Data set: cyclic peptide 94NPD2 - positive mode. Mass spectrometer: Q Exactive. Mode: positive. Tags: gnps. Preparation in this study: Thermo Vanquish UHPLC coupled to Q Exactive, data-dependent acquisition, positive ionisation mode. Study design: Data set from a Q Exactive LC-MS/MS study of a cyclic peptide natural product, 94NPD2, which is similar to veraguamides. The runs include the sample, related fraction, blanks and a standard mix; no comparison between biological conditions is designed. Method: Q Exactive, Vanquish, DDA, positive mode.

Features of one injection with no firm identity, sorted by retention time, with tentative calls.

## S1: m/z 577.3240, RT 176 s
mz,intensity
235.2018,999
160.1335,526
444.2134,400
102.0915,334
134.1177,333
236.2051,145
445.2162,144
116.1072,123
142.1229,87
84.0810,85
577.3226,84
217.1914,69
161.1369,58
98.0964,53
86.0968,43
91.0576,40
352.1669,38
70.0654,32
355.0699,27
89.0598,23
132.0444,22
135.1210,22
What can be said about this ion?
By mass alone: 134.1177 C6H16NO2+, 98.0964 C6H12N+, 84.0810 C5H10N+.

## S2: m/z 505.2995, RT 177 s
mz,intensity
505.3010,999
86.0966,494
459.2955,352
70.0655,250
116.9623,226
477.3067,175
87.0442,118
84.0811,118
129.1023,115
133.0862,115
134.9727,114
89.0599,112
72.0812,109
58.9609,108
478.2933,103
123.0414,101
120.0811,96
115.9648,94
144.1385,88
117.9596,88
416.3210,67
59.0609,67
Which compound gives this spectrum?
Precursor loses CO to 477.3067, CH2O2 to 459.2955. By mass alone: 120.0811 C8H10N+, 89.0599 C4H9O2+, 87.0442 C4H7O2+, 86.0966 C5H12N+, 84.0811 C5H10N+, 72.0812 C4H10N+, 70.0655 C4H8N+, 59.0609 C2H7N2+.

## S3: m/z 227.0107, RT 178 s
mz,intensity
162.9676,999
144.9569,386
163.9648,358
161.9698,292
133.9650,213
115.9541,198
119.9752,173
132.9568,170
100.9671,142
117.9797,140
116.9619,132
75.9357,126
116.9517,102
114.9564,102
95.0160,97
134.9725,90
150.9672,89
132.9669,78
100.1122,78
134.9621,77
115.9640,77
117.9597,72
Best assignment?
No annotation.
